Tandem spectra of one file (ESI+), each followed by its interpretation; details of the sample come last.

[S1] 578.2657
145.0495 ... 100; 85.0289 ... 50 "C4H5O2+"; 127.0390 ... 41; 325.1125 ... 27 "C12H21O10+"; 163.0600 ... 25 "C6H11O5+"; 289.0916 ... 18 "C12H17O8+"; 271.0846 ... 9; 97.0287 ... 8 "C5H5O2+"; 223.0600 ... 7 "C11H11O5+"; 253.0719 ... 7
Annotation: Tentatively CCCCOC1OC(COC2OC(COC3OC(CO)C(O)C(O)C3O)C(O)C(O)C2O)C(O)C(O)C1O or a related isomer (C22H40O16, [M+NH4]+). Eluted at 3.2 min.

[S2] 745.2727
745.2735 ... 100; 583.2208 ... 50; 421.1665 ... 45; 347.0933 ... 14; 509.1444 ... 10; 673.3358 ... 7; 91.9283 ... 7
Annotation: Likely formula C28H50O21 ([M+Na]+, ion C28H50NaO21+). Eluted at 3.2 min.

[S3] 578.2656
145.0494 ... 100; 85.0289 ... 51 "C4H5O2+"; 127.0390 ... 43; 163.0599 ... 30 "C6H11O5+"; 325.1126 ... 24 "C12H21O10+"; 289.0914 ... 19 "C12H17O8+"; 271.0847 ... 11 "C15H13NO4+•"; 97.0288 ... 8 "C5H5O2+"; 271.0549 ... 8; 223.0597 ... 7 "C11H11O5+"
Annotation: Tentatively CCCCOC1OC(COC2OC(COC3OC(CO)C(O)C(O)C3O)C(O)C(O)C2O)C(O)C(O)C1O or a related isomer (C22H40O16, [M+NH4]+). Eluted at 3.2 min.

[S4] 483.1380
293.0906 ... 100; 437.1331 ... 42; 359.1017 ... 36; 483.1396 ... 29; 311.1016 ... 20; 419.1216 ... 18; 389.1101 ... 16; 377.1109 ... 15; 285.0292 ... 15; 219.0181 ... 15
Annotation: Losses from the precursor: CH2O2 to 437.1331, CH2O2 + H2O to 419.1216. No formula scored well. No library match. Eluted at 3.2 min.

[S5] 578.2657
145.0495 ... 100; 85.0289 ... 49 "C4H5O2+"; 127.0390 ... 42; 163.0600 ... 25 "C6H11O5+"; 325.1125 ... 25 "C12H21O10+"; 289.0916 ... 19 "C12H17O8+"; 97.0288 ... 8 "C5H5O2+"; 271.0852 ... 8; 271.0561 ... 8; 223.0602 ... 6 "C11H11O5+"
Annotation: Tentatively CCCCOC1OC(COC2OC(COC3OC(CO)C(O)C(O)C3O)C(O)C(O)C2O)C(O)C(O)C1O or a related isomer (C22H40O16, [M+NH4]+). Eluted at 3.3 min.

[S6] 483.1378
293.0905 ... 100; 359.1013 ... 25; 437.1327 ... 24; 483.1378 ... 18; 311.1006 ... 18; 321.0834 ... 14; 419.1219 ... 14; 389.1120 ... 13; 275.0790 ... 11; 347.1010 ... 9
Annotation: Losses from the precursor: CH2O2 to 437.1327, CH2O2 + H2O to 419.1219. No formula scored well. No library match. Eluted at 3.3 min.

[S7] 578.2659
145.0495 ... 100; 85.0289 ... 53 "C4H5O2+"; 127.0391 ... 44; 163.0600 ... 31 "C6H11O5+"; 325.1120 ... 29 "C12H21O10+"; 289.0918 ... 17 "C12H17O8+"; 271.0570 ... 15; 271.0820 ... 7 "C12H15O7+"; 97.0288 ... 7 "C5H5O2+"; 223.0600 ... 7 "C11H11O5+"
Annotation: Tentatively CCCCOC1OC(COC2OC(COC3OC(CO)C(O)C(O)C3O)C(O)C(O)C2O)C(O)C(O)C1O or a related isomer (C22H40O16, [M+NH4]+). Eluted at 3.3 min.

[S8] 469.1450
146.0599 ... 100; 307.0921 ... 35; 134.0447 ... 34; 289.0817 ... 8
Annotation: Losses from the precursor: C6H10O5 to 307.0921. Ranked ion formulas (unconfirmed): C20H25N2O11+ (95% of fragment height). If C20H25N2O11+: fragment formulas: 307.0921 C14H15N2O6+, 289.0817 C14H13N2O5+, 146.0599 C9H8NO+, 134.0447 C4H8NO4+. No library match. Eluted at 3.3 min.

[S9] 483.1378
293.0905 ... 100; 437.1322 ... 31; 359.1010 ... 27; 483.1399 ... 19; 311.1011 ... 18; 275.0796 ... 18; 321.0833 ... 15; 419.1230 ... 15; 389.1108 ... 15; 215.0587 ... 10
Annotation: Losses from the precursor: CH2O2 to 437.1322, CH2O2 + H2O to 419.1230. No formula scored well. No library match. Eluted at 3.3 min.

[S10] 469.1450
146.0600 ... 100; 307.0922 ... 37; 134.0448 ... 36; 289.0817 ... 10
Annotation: Losses from the precursor: C6H10O5 to 307.0922. Ranked ion formulas (unconfirmed): C20H25N2O11+ (100% of fragment height). If C20H25N2O11+: peaks explained: 307.0922 C14H15N2O6+, 289.0817 C14H13N2O5+, 146.0600 C9H8NO+, 134.0448 C4H8NO4+. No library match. Eluted at 3.3 min.

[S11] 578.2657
145.0494 ... 100; 85.0289 ... 51 "C4H5O2+"; 127.0390 ... 38; 325.1125 ... 31 "C12H21O10+"; 163.0600 ... 28 "C6H11O5+"; 289.0914 ... 18 "C12H17O8+"; 97.0288 ... 9 "C5H5O2+"; 271.0852 ... 8; 271.0549 ... 8; 253.0703 ... 7 "C12H13O6+"
Annotation: Tentatively CCCCOC1OC(COC2OC(COC3OC(CO)C(O)C(O)C3O)C(O)C(O)C2O)C(O)C(O)C1O or a related isomer (C22H40O16, [M+NH4]+). Eluted at 3.3 min.

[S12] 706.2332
297.0757 ... 100 "C17H13O5+"; 281.0813 ... 15 "C17H13O4+"; 85.0290 ... 13 "C4H5O2+"; 459.1297 ... 10 "C23H23O10+"; 213.0543 ... 9 "C13H9O3+"; 129.0545 ... 8; 297.0429 ... 7; 605.1823 ... 5; 279.0648 ... 5 "C17H11O4+"; 335.2406 ... 5
Annotation: Ion formula probably C33H40NO16+. Eluted at 3.3 min.

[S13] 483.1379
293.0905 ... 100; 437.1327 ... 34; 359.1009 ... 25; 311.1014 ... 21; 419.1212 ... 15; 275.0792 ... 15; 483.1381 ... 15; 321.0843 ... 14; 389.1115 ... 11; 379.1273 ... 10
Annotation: Losses from the precursor: CH2O2 to 437.1327. No formula scored well. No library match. Eluted at 3.3 min.

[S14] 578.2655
145.0495 ... 100; 85.0289 ... 49 "C4H5O2+"; 127.0390 ... 41; 163.0599 ... 28 "C6H11O5+"; 325.1125 ... 26 "C12H21O10+"; 289.0915 ... 17 "C12H17O8+"; 97.0288 ... 9 "C5H5O2+"; 271.0855 ... 8; 271.0554 ... 8; 253.0703 ... 6 "C12H13O6+"
Annotation: Tentatively CCCCOC1OC(COC2OC(COC3OC(CO)C(O)C(O)C3O)C(O)C(O)C2O)C(O)C(O)C1O or a related isomer (C22H40O16, [M+NH4]+). Eluted at 3.3 min.

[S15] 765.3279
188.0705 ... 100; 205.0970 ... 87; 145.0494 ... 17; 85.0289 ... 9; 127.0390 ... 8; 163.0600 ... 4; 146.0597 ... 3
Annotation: By mass alone: 85.0289 C4H5O2+. No formula scored well. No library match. Eluted at 3.3 min.

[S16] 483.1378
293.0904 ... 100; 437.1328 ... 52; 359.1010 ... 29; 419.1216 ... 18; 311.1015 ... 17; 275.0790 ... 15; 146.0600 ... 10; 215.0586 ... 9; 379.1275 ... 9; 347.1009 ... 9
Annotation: Losses from the precursor: CH2O2 to 437.1328, CH2O2 + H2O to 419.1216. No formula scored well. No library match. Eluted at 3.3 min.

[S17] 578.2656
145.0494 ... 100; 85.0289 ... 47 "C4H5O2+"; 127.0390 ... 38; 163.0599 ... 28 "C6H11O5+"; 325.1126 ... 26 "C12H21O10+"; 289.0915 ... 16 "C12H17O8+"; 271.0837 ... 10 "C15H13NO4+•"; 223.0592 ... 8 "C11H11O5+"; 97.0288 ... 7 "C5H5O2+"; 253.0706 ... 7 "C12H13O6+"
Annotation: Tentatively CCCCOC1OC(COC2OC(COC3OC(CO)C(O)C(O)C3O)C(O)C(O)C2O)C(O)C(O)C1O or a related isomer (C22H40O16, [M+NH4]+). Eluted at 3.3 min.

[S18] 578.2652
145.0495 ... 100; 85.0289 ... 47 "C4H5O2+"; 127.0390 ... 40; 325.1125 ... 28 "C12H21O10+"; 163.0599 ... 28 "C6H11O5+"; 289.0914 ... 18 "C12H17O8+"; 271.0816 ... 10 "C12H15O7+"; 271.0591 ... 8; 97.0288 ... 8 "C5H5O2+"; 223.0603 ... 6 "C11H11O5+"
Annotation: Tentatively CCCCOC1OC(COC2OC(COC3OC(CO)C(O)C(O)C3O)C(O)C(O)C2O)C(O)C(O)C1O or a related isomer (C22H40O16, [M+NH4]+). Eluted at 3.4 min.

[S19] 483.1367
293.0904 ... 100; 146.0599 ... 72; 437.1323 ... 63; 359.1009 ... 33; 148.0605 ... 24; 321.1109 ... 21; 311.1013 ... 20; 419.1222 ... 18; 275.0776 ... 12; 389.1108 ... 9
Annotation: Losses from the precursor: CH2O2 to 437.1323, CH2O2 + H2O to 419.1222. By mass alone: 148.0605 C5H10NO4+. No formula scored well. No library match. Eluted at 3.4 min.

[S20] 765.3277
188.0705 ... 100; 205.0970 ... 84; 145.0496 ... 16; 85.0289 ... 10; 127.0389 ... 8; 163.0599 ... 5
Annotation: By mass alone: 85.0289 C4H5O2+. No formula scored well. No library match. Eluted at 3.4 min.

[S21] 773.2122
303.0497 ... 100 "C15H11O7+"; 465.1028 ... 27 "C21H21O12+"; 85.0289 ... 11 "C4H5O2+"; 71.0498 ... 5 "C4H7O+"; 287.0544 ... 4 "C15H11O6+"; 129.0546 ... 4
Annotation: Likely formula C33H40O21 ([M+H]+, ion C33H41O21+). Class: Flavonoids. Eluted at 3.4 min.
Candidates for C33H40O21 [M+H]+, with the chance of each: CC1OC(OC2C(Oc3c(-c4ccc(O)c(O)c4)oc4cc(OC5OC(CO)C(O)C(O)C5O)cc(O)c4c3=O)OC(CO)C(O)C2O)C(O)C(O)C1O, p=0.08; CC1OC(OCC2OC(Oc3c(-c4ccc(O)cc4)oc4cc(O)c(OC5OC(CO)C(O)C(O)C5O)c(O)c4c3=O)C(O)C(O)C2O)C(O)C(O)C1O, p=0.04; CC1OC(OCC2OC(Oc3cc(O)c4c(=O)c(OC5OC(CO)C(O)C(O)C5O)c(-c5ccc(O)c(O)c5)oc4c3)C(O)C(O)C2O)C(O)C(O)C1O, p=0.03; none of these, p=0.85

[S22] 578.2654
145.0495 ... 100; 85.0289 ... 51 "C4H5O2+"; 127.0390 ... 40; 325.1129 ... 29 "C12H21O10+"; 163.0600 ... 25 "C6H11O5+"; 271.0596 ... 17 "C15H11O5+"; 289.0917 ... 16 "C12H17O8+"; 97.0287 ... 8 "C5H5O2+"; 271.0822 ... 8 "C12H15O7+"; 223.0598 ... 7 "C11H11O5+"
Annotation: Tentatively CCCCOC1OC(COC2OC(COC3OC(CO)C(O)C(O)C3O)C(O)C(O)C2O)C(O)C(O)C1O or a related isomer (C22H40O16, [M+NH4]+). Eluted at 3.4 min.

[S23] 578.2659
145.0495 ... 100; 85.0289 ... 49 "C4H5O2+"; 127.0390 ... 41; 163.0600 ... 29 "C6H11O5+"; 325.1125 ... 28 "C12H21O10+"; 289.0917 ... 16 "C12H17O8+"; 271.0594 ... 15 "C15H11O5+"; 97.0287 ... 9 "C5H5O2+"; 271.0822 ... 8 "C12H15O7+"; 223.0594 ... 7 "C11H11O5+"
Annotation: Tentatively CCCCOC1OC(COC2OC(COC3OC(CO)C(O)C(O)C3O)C(O)C(O)C2O)C(O)C(O)C1O or a related isomer (C22H40O16, [M+NH4]+). Eluted at 3.4 min.

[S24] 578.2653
145.0495 ... 100; 85.0289 ... 51 "C4H5O2+"; 127.0390 ... 40; 325.1127 ... 32 "C12H21O10+"; 163.0599 ... 29 "C6H11O5+"; 289.0915 ... 18 "C12H17O8+"; 271.0818 ... 11 "C12H15O7+"; 271.0592 ... 10 "C15H11O5+"; 97.0289 ... 9 "C5H5O2+"; 253.0707 ... 7 "C12H13O6+"
Annotation: Tentatively CCCCOC1OC(COC2OC(COC3OC(CO)C(O)C(O)C3O)C(O)C(O)C2O)C(O)C(O)C1O or a related isomer (C22H40O16, [M+NH4]+). Eluted at 3.4 min.

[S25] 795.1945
795.1945 ... 100 "C33H40NaO21+ (precursor)"; 633.1422 ... 98 "C27H30NaO16+"; 331.0997 ... 64 "C12H20NaO9+"; 487.0864 ... 7 "C23H19O12+"; 325.0305 ... 6; 747.4806 ... 4
Annotation: Likely formula C33H40O21 ([M+Na]+, ion C33H40NaO21+). Class: Flavonoids. Eluted at 3.5 min.
Candidates for C33H40O21 [M+Na]+, with the chance of each: quercetin 3-rutinoside-7-galactoside, CC1OC(OCC2OC(Oc3c(-c4ccc(O)c(O)c4)oc4cc(OC5OC(CO)C(O)C(O)C5O)cc(O)c4c3=O)C(O)C(O)C2O)C(O)C(O)C1O, p=0.15; CC1OC(Oc2cc(O)c3c(=O)c(OC4OC(CO)C(O)C(O)C4O)c(-c4ccc(O)c(O)c4)oc3c2)C(O)C(O)C1OC1OC(CO)C(O)C(O)C1O, p=0.06; none of these, p=0.79

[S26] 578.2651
145.0495 ... 100; 85.0289 ... 49 "C4H5O2+"; 127.0390 ... 42; 325.1124 ... 32 "C12H21O10+"; 163.0600 ... 29 "C6H11O5+"; 289.0915 ... 15 "C12H17O8+"; 97.0287 ... 10 "C5H5O2+"; 271.0848 ... 8; 223.0597 ... 8 "C11H11O5+"; 253.0699 ... 7 "C12H13O6+"
Annotation: Tentatively CCCCOC1OC(COC2OC(COC3OC(CO)C(O)C(O)C3O)C(O)C(O)C2O)C(O)C(O)C1O or a related isomer (C22H40O16, [M+NH4]+). Eluted at 3.5 min.

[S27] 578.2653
145.0495 ... 100; 85.0289 ... 51 "C4H5O2+"; 127.0390 ... 39; 163.0600 ... 29 "C6H11O5+"; 325.1126 ... 29 "C12H21O10+"; 289.0916 ... 19 "C12H17O8+"; 97.0289 ... 9 "C5H5O2+"; 271.0850 ... 9; 223.0599 ... 7 "C11H11O5+"; 253.0702 ... 7 "C12H13O6+"
Annotation: Tentatively CCCCOC1OC(COC2OC(COC3OC(CO)C(O)C(O)C3O)C(O)C(O)C2O)C(O)C(O)C1O or a related isomer (C22H40O16, [M+NH4]+). Eluted at 3.5 min.

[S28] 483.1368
321.0848 ... 100 "C16H14N2NaO4+"; 293.0906 ... 52 "C15H14N2NaO3+"; 483.1392 ... 25 "C22H24N2NaO9+ (precursor)"; 146.0599 ... 22 "C9H8NO+"; 219.0170 ... 13; 311.1016 ... 12; 389.1107 ... 11 "C20H18N2NaO5+ (loss of C2H6O4)"; 201.0067 ... 11; 359.1013 ... 9 "C19H16N2NaO4+"; 148.0605 ... 8 "C5H10NO4+"
Annotation: Ion formula probably C22H24N2NaO9+. Eluted at 3.5 min.

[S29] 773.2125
303.0497 ... 100 "C15H11O7+"; 465.1028 ... 31 "C21H21O12+"; 85.0288 ... 11 "C4H5O2+"; 71.0498 ... 8 "C4H7O+"; 287.0552 ... 5 "C15H11O6+"; 129.0544 ... 4
Annotation: Likely formula C33H40O21 ([M+H]+, ion C33H41O21+). Class: Flavonoids. Eluted at 3.5 min.
Candidates for C33H40O21 [M+H]+, with the chance of each: CC1OC(OC2C(Oc3c(-c4ccc(O)c(O)c4)oc4cc(OC5OC(CO)C(O)C(O)C5O)cc(O)c4c3=O)OC(CO)C(O)C2O)C(O)C(O)C1O, p=0.08; CC1OC(OCC2OC(Oc3c(-c4ccc(O)cc4)oc4cc(O)c(OC5OC(CO)C(O)C(O)C5O)c(O)c4c3=O)C(O)C(O)C2O)C(O)C(O)C1O, p=0.04; CC1OC(OCC2OC(Oc3cc(O)c4c(=O)c(OC5OC(CO)C(O)C(O)C5O)c(-c5ccc(O)c(O)c5)oc4c3)C(O)C(O)C2O)C(O)C(O)C1O, p=0.03; none of these, p=0.85

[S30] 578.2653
145.0495 ... 100; 85.0289 ... 51 "C4H5O2+"; 127.0390 ... 43; 163.0601 ... 28 "C6H11O5+"; 325.1124 ... 22 "C12H21O10+"; 289.0915 ... 15 "C12H17O8+"; 271.0555 ... 9; 271.0855 ... 8; 97.0286 ... 7 "C5H5O2+"; 253.0703 ... 6 "C12H13O6+"
Annotation: Tentatively CCCCOC1OC(COC2OC(COC3OC(CO)C(O)C(O)C3O)C(O)C(O)C2O)C(O)C(O)C1O or a related isomer (C22H40O16, [M+NH4]+). Eluted at 3.5 min.

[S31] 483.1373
321.0845 ... 100 "C16H14N2NaO4+"; 293.0905 ... 72 "C15H14N2NaO3+"; 483.1393 ... 26 "C22H24N2NaO9+ (precursor)"; 146.0598 ... 19 "C9H8NO+"; 311.1017 ... 18 "C17H15N2O4+"; 359.1022 ... 15 "C21H15N2O4+"; 389.1119 ... 14 "C20H18N2NaO5+ (loss of C2H6O4)"; 437.1331 ... 13 "C21H22N2NaO7+ (loss of CH2O2)"; 219.0180 ... 12; 201.0069 ... 11
Annotation: Ion formula probably C22H24N2NaO9+. Eluted at 3.5 min.

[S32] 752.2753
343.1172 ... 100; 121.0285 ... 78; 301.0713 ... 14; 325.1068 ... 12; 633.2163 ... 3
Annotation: Ranked ion formulas (unconfirmed): C35H46NO17+ (77% of fragment height). Top candidate: [M+NH4]+ of C35H42O17. If C35H46NO17+: peaks explained: 343.1172 C19H19O6+, 325.1068 C19H17O5+, 301.0713 C16H13O6+, 121.0285 C7H5O2+. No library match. Eluted at 3.5 min.

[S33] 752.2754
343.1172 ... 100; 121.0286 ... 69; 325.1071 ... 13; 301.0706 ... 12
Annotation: Ranked ion formulas (unconfirmed): C35H46NO17+ (85% of fragment height). Top candidate: [M+NH4]+ of C35H42O17. If C35H46NO17+: fragment formulas: 343.1172 C19H19O6+, 325.1071 C19H17O5+, 301.0706 C16H13O6+, 121.0286 C7H5O2+. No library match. Eluted at 3.5 min.

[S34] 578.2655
145.0495 ... 100; 85.0289 ... 47 "C4H5O2+"; 127.0390 ... 38; 325.1126 ... 29 "C12H21O10+"; 163.0601 ... 26 "C6H11O5+"; 289.0916 ... 17 "C12H17O8+"; 271.0571 ... 9; 253.0695 ... 9; 97.0286 ... 7 "C5H5O2+"; 271.0822 ... 6 "C12H15O7+"
Annotation: Tentatively CCCCOC1OC(COC2OC(COC3OC(CO)C(O)C(O)C3O)C(O)C(O)C2O)C(O)C(O)C1O or a related isomer (C22H40O16, [M+NH4]+). Eluted at 3.5 min.

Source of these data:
Species: Arisaema triphyllum
Acquired on: Orbitrap Fusion
Sample: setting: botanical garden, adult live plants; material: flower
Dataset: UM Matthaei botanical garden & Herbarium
